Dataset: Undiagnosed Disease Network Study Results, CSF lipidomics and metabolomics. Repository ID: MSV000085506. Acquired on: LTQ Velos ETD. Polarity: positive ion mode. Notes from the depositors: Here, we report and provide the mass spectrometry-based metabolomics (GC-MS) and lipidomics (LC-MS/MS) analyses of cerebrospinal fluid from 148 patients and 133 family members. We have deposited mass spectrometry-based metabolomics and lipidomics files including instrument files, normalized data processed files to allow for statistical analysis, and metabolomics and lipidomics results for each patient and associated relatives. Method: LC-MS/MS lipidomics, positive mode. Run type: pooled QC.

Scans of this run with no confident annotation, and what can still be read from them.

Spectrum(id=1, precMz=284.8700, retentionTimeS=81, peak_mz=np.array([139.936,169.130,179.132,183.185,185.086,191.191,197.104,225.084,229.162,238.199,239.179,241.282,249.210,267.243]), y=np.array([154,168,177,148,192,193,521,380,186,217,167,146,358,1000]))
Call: Reads as inorganic or metal-containing ion. This scan alone may not settle the call.

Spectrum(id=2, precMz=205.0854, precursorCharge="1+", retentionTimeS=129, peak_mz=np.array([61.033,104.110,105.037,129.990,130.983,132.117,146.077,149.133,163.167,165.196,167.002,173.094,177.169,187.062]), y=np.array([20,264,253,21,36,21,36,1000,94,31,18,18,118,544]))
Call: Tentative composition C12H13O3+. This scan alone may not settle the call. Some main peaks are unassigned, so the spectrum may be mixed.

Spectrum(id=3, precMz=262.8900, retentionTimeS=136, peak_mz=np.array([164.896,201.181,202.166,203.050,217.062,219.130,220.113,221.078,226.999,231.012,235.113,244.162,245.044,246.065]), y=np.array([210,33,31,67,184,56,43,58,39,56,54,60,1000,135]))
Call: Reads as inorganic or metal-containing ion. This scan alone may not settle the call.

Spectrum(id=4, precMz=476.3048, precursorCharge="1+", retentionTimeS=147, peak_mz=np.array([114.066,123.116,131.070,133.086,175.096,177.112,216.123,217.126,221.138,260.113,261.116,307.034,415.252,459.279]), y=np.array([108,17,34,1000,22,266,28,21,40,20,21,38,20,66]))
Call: [M+NH4]+ of C20H42O11, probably decaethylene glycol, OCCOCCOCCOCCOCCOCCOCCOCCOCCOCCO. Class: Organooxygen compounds.
Peaks:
- m/z 459.279 C20H43O11+
- m/z 177.112 C8H17O4+ (*CCOCCOCCOCCO)
- m/z 133.086 C6H13O3+ (*CCOCCOCCO)
Structure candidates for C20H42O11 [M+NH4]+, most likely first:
- decaethylene glycol, OCCOCCOCCOCCOCCOCCOCCOCCOCCOCCO: 0.85
- none of these: 0.15

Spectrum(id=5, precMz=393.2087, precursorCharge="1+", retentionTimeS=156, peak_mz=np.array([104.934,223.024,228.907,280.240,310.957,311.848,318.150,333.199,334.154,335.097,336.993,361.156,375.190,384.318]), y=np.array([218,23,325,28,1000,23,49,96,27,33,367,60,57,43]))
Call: Ion formula C16H34NaO9+; adduct and structure open. This ion alone may not settle the call. Some main peaks are unassigned, so the spectrum may be mixed.

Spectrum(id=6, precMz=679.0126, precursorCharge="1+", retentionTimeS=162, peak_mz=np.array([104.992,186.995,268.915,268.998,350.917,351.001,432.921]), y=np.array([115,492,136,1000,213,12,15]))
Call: Reads as salt cluster ion (C16H24O16Na9+).

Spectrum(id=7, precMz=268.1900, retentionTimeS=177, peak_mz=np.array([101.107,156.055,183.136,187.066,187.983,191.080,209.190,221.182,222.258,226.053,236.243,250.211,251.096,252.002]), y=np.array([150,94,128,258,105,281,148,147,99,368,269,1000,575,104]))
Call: Tentative composition C15H26NO3+. Some main peaks are unassigned, so the spectrum may be mixed.

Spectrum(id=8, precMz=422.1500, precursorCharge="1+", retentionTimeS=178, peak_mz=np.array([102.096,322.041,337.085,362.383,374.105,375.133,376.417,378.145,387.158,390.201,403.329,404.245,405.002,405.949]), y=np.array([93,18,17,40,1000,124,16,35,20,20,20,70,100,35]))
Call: [M+Na]+ of C21H25N3O3S; best candidate, uncertain: Quetiapine Sulfoxide, [O-][S+]1c2ccccc2N=C(N2CCN(CCOCCO)CC2)c2ccccc21. This ion alone may not settle the call.
